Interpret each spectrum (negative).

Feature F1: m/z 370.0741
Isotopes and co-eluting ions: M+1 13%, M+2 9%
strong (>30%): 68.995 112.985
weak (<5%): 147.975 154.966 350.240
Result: Reads as inorganic or metal-containing ion. RT = 94 s CE 35.

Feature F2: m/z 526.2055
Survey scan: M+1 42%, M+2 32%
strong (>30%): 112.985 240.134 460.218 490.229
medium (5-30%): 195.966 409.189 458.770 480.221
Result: Ion C23H33ClN5O7-, likely [M+Cl]- of C23H33N5O7; structure open. RT = 97 s CE 35.
Peak assignments: 490.229: C23H32N5O7-; 460.218: C22H30N5O6-; 195.966: C4H3ClNO6-

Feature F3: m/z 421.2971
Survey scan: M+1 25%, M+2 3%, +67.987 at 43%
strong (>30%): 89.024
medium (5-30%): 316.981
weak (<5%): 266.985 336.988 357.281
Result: Tentative formulas, best first: C25H41O5- (score 0.46, explains 49%); C22H45O5S- (score 0.08, explains 49%). RT = 97 s CE 35.

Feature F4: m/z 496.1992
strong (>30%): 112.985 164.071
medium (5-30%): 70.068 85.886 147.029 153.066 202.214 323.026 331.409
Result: No annotation. The spectrum may be mixed. RT = 99 s CE 35.

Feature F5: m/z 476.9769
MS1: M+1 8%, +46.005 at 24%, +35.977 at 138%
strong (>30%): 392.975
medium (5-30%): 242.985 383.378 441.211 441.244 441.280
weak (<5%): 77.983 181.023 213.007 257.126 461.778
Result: Reads as inorganic or metal-containing ion. RT = 102 s CE 35.

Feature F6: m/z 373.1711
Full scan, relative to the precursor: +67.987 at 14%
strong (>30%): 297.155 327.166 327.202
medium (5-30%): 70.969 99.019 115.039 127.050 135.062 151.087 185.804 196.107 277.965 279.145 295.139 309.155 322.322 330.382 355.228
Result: Ion formula probably C15H25N4O7-. RT = 102 s CE 35.
Peak assignments: 327.166: C14H23N4O5-; 309.155: C14H21N4O4-; 297.155: C13H21N4O4-; 295.139: C13H19N4O4-; 196.107: C9H14N3O2-; 151.087: C8H11N2O-; 127.050: C5H7N2O2-; 115.039: C5H7O3-; 99.019: C3H3N2O2-

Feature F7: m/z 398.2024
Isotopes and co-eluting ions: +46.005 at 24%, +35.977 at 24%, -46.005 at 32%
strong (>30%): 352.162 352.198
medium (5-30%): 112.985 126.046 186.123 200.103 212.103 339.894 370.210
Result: Mass differences fit CH2O2 to 352.198, C2H6O to 352.162. RT = 104 s CE 35.

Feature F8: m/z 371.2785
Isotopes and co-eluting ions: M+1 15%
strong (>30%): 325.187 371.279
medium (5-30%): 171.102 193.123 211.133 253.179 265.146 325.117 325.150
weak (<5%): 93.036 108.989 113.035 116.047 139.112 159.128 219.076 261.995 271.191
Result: Ion C21H39O5-, likely [M-H]- of C21H40O5; structure open. RT = 104 s CE 35.

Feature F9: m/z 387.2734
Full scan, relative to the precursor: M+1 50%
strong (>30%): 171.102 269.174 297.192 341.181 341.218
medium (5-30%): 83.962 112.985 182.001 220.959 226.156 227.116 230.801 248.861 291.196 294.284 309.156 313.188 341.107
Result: Ion formula probably C21H39O6-. A better scan would help confirm this. Some main peaks are unassigned, so the spectrum may be mixed. RT = 105 s CE 35.

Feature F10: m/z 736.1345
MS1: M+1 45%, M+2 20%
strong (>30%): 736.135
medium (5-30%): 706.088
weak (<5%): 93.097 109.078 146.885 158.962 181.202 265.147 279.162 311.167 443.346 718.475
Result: Tentative formulas, best first: C35H32NO13P2- (score 0.08, explains 66%). RT = 106 s CE 35.

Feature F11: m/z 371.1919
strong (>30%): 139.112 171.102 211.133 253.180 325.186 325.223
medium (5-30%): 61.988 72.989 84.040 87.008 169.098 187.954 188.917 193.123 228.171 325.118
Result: Ion formula probably C16H27N4O6-. The spectrum may be mixed. RT = 106 s CE 35.
Peak assignments: 325.186: C15H25N4O4-; 228.171: C11H22N3O2-; 211.133: C12H19O3-; 193.123: C12H17O2-; 171.102: C9H15O3-; 169.098: C8H13N2O2-; 139.112: C9H15O-; 87.008: C3H3O3-

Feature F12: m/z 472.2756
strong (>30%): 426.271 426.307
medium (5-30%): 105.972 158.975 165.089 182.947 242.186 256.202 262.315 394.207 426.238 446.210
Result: Ion formula probably C21H38N5O7-. A better scan would help confirm this. The spectrum may be mixed. RT = 107 s CE 35.
Peak assignments: 426.271: C20H36N5O5-; 426.238: C19H32N5O6-; 394.207: C18H28N5O5-; 256.202: C13H26N3O2-; 242.186: C12H24N3O2-

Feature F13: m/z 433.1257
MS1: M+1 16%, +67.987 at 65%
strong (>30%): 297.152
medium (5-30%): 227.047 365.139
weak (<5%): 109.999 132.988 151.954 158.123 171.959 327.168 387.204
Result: Tentative formulas, best first: C17H25N2O9S- (score 0.08, explains 87%). RT = 108 s CE 35.

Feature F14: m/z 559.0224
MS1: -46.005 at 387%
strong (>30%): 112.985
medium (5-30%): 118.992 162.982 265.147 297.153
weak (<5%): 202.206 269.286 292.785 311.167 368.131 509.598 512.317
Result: Reads as inorganic or metal-containing ion. RT = 108 s CE 35.

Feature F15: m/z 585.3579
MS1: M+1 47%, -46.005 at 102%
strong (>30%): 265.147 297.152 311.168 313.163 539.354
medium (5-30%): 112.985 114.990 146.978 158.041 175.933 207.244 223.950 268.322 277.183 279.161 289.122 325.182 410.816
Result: Ion formula probably C31H53O10-. Another ion of the same compound would help confirm this. RT = 109 s CE 35.
Peak assignments: 539.354: C30H51O8-; 313.163: C16H25O6-; 311.168: C13H27O8-; 297.152: C12H25O8-; 289.122: C20H17O2-; 279.161: C16H23O4-

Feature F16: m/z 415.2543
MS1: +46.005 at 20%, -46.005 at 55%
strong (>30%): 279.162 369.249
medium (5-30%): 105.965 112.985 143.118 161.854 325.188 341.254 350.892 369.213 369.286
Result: Mass differences fit CH2O2 to 369.249, C2H6O to 369.213, C2H2O3 to 341.254. RT = 109 s CE 35.

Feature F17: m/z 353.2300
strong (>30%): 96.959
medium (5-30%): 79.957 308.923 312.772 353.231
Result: Ion formula C20H33O5-; adduct and structure open. A better scan would help confirm this. The spectrum may be mixed. RT = 109 s CE 35.

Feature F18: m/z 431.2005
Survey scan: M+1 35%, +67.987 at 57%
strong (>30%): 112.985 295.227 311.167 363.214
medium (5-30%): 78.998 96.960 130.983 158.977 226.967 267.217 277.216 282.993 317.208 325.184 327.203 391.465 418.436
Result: Likely magnesium adduct ion: MgC15H36N2O8Cl-. RT = 110 s CE 35.

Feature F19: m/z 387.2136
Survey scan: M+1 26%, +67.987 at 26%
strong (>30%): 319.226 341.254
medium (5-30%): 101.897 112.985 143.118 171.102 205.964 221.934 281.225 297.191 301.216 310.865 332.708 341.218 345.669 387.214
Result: Ion formula probably C23H31O5-. A better scan would help confirm this. Some main peaks are unassigned, so the spectrum may be mixed. RT = 112 s CE 35.

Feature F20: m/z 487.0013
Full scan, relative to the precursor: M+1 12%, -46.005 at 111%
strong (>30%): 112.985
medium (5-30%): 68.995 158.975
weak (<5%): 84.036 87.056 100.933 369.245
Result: Reads as inorganic or metal-containing ion. RT = 112 s CE 35.

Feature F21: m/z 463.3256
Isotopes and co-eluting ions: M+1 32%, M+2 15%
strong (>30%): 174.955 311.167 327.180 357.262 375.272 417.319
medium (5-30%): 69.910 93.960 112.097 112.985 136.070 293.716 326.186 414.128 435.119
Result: Mass differences fit CH2O2 to 417.319. Tentative formulas, best first: C24H47O8- (score 0.64, explains 42%). Assuming C24H47O8-: main product ions: 417.319 C23H45O6-, 375.272 C20H39O6-, 357.262 C20H37O5-, 311.167 C13H27O8-. RT = 113 s CE 35.

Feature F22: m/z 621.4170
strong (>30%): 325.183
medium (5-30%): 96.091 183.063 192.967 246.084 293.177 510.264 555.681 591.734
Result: Ion formula probably C36H59O8-. What was isolated is the M+2 isotope of that ion. RT = 114 s CE 35.

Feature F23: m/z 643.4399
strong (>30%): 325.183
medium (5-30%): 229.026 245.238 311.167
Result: Ion formula probably C36H64ClO7-. Another ion of the same compound would help confirm this. The spectrum may be mixed. RT = 114 s CE 35.
Peak assignments: 325.183: C21H25O3-; 229.026: C10H10ClO4-

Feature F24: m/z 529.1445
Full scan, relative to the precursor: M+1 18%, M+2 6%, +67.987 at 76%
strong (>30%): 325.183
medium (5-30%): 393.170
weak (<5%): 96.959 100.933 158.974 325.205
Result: Tentative formulas, best first: C22H29N2O11S- (score 0.09, explains 76%). RT = 115 s CE 35.

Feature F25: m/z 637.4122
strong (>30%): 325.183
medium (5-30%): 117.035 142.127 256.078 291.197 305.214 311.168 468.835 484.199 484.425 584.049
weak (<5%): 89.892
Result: Tentative formulas, best first: C32H61O12- (score 0.15, explains 66%). RT = 115 s CE 35.

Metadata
Species: Homo sapiens
Instrument: Obitrap ID-X Tribrid
This injection: time: 2-10 days (fresh, pre-placement); material: tibial bone; method: HILIC, negative ESI, metabolomics; decomposition stage: Fresh; clinical group: deceased body donor
Dataset: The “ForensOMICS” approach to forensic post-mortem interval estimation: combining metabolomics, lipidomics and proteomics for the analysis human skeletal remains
